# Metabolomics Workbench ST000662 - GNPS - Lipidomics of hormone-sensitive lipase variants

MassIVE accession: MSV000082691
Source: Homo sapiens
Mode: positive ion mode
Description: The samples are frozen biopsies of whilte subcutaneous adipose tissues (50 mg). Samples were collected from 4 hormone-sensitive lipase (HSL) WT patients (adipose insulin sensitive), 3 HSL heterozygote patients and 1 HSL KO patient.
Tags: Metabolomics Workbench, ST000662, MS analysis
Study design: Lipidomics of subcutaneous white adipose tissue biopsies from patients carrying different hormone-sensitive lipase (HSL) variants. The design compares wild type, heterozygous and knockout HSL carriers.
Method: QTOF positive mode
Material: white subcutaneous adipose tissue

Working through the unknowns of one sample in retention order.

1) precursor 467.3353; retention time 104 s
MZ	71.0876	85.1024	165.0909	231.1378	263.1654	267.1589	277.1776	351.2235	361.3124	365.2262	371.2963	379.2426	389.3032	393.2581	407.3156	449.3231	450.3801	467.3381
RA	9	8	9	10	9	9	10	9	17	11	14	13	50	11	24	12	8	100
Ion formula C27H47O6+; adduct and structure open.

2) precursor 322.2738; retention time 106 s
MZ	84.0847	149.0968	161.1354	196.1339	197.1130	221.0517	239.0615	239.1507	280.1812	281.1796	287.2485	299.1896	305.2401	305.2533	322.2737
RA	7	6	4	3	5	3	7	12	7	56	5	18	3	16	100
Ion formula C20H36NO2+; adduct and structure open.

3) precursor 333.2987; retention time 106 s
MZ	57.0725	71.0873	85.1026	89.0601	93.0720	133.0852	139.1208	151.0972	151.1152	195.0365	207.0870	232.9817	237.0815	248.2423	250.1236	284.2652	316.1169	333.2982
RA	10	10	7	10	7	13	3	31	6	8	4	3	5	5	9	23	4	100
Tentatively 2-[2-(2-tridecoxyethoxy)ethoxy]ethanol, CCCCCCCCCCCCCOCCOCCOCCO or a related isomer (C19H40O4, [M+H]+).

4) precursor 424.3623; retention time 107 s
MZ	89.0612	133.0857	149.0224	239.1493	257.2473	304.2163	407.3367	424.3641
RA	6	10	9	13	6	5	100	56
Tentative composition C22H50NO6+. The call may need more than this one scan.
Candidates for C22H46O6 [M+NH4]+, with the chance of each: 33% Laureth-5, CCCCCCCCCCCCOCCOCCOCCOCCOCCO | 67% other
Annotated peaks: 424.3641 C22H50NO6+ precursor | 407.3367 C22H47O6+ (loss of NH3) | 239.1493 C10H23O6+ (loss of C12H27N)

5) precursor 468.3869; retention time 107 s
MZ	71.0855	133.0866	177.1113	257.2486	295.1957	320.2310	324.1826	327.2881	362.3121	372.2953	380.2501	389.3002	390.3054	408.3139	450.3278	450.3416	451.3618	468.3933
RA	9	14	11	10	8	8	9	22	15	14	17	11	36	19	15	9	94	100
Ion formula C24H54NO7+; adduct and structure open. A better scan would help confirm this.

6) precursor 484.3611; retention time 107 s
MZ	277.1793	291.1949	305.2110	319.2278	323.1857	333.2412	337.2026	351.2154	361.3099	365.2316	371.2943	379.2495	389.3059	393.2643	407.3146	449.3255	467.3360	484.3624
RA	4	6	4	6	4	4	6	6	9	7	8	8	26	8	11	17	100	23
Tentative composition C27H50NO6+.
Annotated peaks: 484.3624 C27H50NO6+ precursor | 467.3360 C27H47O6+ (loss of NH3) | 449.3255 C27H45O5+ (loss of H2O + NH3) | 407.3146 C25H43O4+ (loss of C2H7NO2) | 389.3059 C25H41O3+ (loss of C2H9NO3) | 371.2943 C25H39O2+ (loss of C2H11NO4) | 361.3099 C24H41O2+ (loss of C3H9NO4)

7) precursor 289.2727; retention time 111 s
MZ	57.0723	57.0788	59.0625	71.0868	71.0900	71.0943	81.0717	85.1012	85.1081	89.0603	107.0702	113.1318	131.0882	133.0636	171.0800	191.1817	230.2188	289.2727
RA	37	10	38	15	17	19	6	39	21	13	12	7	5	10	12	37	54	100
Low-mass fragments fit 113.1318 C8H17+, 107.0702 C4H11O3+, 89.0603 C4H9O2+, 85.1012 C6H13+. No formula scored well. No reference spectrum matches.

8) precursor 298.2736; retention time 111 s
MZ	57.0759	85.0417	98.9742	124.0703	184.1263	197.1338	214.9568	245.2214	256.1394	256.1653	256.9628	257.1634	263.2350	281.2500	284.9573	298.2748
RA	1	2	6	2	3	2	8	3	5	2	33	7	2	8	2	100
Tentative composition C18H36NO2+.

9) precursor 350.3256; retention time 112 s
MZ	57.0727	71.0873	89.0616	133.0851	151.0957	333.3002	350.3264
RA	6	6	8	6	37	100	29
Tentatively 2-[2-(2-tridecoxyethoxy)ethoxy]ethanol, CCCCCCCCCCCCCOCCOCCOCCO or a related isomer (C19H40O4, [M+NH4]+).
Candidates for C19H40O4 [M+NH4]+, with the chance of each: 35% 2-[2-(2-tridecoxyethoxy)ethoxy]ethanol, CCCCCCCCCCCCCOCCOCCOCCO | 5% 2-[2-[2-(11-methyldodecoxy)ethoxy]ethoxy]ethanol, CC(C)CCCCCCCCCCOCCOCCOCCO | 60% other
Annotated peaks: 350.3264 C19H44NO4+ precursor | 333.3002 C19H41O4+ (loss of NH3) | 151.0957 C6H15O4+ (loss of C13H29N)

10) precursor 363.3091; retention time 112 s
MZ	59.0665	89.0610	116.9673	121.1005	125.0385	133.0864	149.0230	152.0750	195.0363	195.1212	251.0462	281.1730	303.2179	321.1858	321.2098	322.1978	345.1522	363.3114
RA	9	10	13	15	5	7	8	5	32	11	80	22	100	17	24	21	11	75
Ion formula C20H43O5+; adduct and structure open. This ion alone may not settle the call. Much of the strong signal is not assigned to this ion.

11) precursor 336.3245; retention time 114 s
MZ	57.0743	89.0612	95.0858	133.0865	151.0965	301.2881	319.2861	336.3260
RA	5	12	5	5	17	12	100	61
Tentative composition C22H42NO+.

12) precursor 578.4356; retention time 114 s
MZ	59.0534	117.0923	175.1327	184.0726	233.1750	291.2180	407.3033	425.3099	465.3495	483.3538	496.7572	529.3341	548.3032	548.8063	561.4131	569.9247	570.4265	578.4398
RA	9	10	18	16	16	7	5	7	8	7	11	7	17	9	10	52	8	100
Neutral losses: NH3 to 561.4131. Low-mass fragments fit 117.0923 C6H13O2+. No formula scored well. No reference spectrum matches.

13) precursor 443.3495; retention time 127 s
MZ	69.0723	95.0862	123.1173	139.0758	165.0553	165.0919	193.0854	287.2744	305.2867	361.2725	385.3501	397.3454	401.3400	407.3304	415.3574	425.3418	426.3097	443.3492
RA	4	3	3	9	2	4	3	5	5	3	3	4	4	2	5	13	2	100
Tentative composition C29H47O3+. A better scan would help confirm this.
Candidates for C29H46O3 [M+H]+, with the chance of each: 22% CC(C)=CCCC(C)=CCCC(C)=CCCC(C)(O)CCc1c(C)c(O)c(C)c(C)c1O | 6% 4beta-methylzymosterol-4alpha-carboxylate, CC(C)=CCCC(C)C1CCC2C3=C(CCC21C)C1(C)CCC(O)C(C)(C(=O)O)C1CC3 | 4% CC(C)=CCCC(C)=CCCC(C)=CCCC(C)(O)CCc1c(C)c(C)c(O)c(O)c1C | 3% CC(C)=CCCC(C)=CCCC(C)=CCCC(C)(O)CCc1c(C)c(C)c(C)c(O)c1O | 65% other
Annotated peaks: 443.3492 C29H47O3+ precursor | 425.3418 C29H45O2+ (loss of H2O) | 415.3574 C28H47O2+ (loss of CO) | 407.3304 C29H43O+ (loss of 2 H2O) | 401.3400 C27H45O2+ (loss of C2H2O) | 397.3454 C28H45O+ (loss of CH2O2) | 361.2725 C23H37O3+ (loss of C6H10) | 287.2744 C21H35+ (loss of C8H12O3) | 193.0854 C11H13O3+ | 165.0919 C10H13O2+ | 165.0553 C9H9O3+ | 139.0758 C8H11O2+ | 123.1173 C9H15+ | 95.0862 C7H11+

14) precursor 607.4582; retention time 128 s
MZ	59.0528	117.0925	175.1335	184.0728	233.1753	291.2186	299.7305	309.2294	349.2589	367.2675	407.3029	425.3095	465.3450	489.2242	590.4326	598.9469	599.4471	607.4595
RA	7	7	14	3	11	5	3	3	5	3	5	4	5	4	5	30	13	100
Neutral losses: NH3 to 590.4326. No formula scored well. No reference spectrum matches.

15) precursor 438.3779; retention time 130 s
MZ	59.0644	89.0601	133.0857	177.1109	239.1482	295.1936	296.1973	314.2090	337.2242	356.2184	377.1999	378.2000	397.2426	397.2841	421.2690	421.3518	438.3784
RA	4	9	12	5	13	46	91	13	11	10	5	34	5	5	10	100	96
Likely formula C23H48O6 ([M+NH4]+, ion C23H52NO6+).

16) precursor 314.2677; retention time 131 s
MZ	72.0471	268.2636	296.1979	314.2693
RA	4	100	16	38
Likely formula C18H35NO3 ([M+H]+, ion C18H36NO3+).
Annotated peaks: 314.2693 C18H36NO3+ precursor | 268.2636 C17H34NO+ (loss of CH2O2)

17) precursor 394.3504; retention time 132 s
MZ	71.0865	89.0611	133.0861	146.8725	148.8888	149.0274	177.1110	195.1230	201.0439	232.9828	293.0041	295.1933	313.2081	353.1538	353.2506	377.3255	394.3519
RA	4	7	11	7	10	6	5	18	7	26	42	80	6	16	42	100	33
Tentative composition C21H48NO5+. A better scan would help confirm this. Much of the strong signal is not assigned to this ion.

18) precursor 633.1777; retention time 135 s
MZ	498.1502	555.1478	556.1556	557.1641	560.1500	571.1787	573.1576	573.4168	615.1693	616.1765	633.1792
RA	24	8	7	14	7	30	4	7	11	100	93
Neutral losses: H2O to 615.1693. Formula candidates: C28H34NaO15+ (score 0.79, explains 94%); C37H29O10+ (score 0.19, explains 92%). The first would be C28H34O15 as [M+Na]+. Assuming C28H34NaO15+: fragments: 615.1693 C28H32NaO14+, 571.1787 C27H32NaO12+. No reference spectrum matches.

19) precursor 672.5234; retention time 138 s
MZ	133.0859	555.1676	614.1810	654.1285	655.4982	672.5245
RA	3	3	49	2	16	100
Likely formula C34H70O11 ([M+NH4]+, ion C34H74NO11+).

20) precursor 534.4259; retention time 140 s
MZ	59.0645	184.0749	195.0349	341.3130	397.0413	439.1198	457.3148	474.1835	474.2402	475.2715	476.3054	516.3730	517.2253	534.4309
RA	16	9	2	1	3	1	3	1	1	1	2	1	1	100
Tentative composition C29H61NO5P+.

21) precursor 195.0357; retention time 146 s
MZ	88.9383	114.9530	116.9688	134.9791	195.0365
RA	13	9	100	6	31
Reads as inorganic or metal-containing ion.

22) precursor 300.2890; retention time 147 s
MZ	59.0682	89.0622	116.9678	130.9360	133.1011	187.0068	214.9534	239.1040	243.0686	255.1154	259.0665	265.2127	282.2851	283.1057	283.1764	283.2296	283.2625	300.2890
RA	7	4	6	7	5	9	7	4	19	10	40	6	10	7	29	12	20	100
Ion formula C18H38NO2+; adduct and structure open.

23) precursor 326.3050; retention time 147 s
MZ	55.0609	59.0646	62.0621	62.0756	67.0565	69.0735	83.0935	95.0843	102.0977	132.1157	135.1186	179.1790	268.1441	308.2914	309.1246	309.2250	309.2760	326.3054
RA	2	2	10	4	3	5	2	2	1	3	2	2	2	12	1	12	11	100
Tentative composition C20H40NO2+. A better scan would help confirm this.

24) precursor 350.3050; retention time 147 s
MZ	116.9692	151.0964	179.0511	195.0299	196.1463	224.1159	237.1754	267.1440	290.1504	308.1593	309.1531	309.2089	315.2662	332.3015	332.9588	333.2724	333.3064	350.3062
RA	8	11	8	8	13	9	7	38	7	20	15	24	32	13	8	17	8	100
Ion formula C22H40NO2+; adduct and structure open.

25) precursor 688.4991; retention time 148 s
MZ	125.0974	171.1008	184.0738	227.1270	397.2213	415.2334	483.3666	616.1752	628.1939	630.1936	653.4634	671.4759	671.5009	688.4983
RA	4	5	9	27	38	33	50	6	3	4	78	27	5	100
Tentative composition C37H70NO10+.
Annotated peaks: 688.4983 C37H70NO10+ precursor | 671.4759 C37H67O10+ (loss of NH3) | 653.4634 C37H65O9+ (loss of H2O + NH3) | 483.3666 C28H51O6+ | 415.2334 C21H35O8+ | 227.1270 C12H19O4+ | 184.0738 C9H12O4+• | 171.1008 C9H15O3+ | 125.0974 C8H13O+
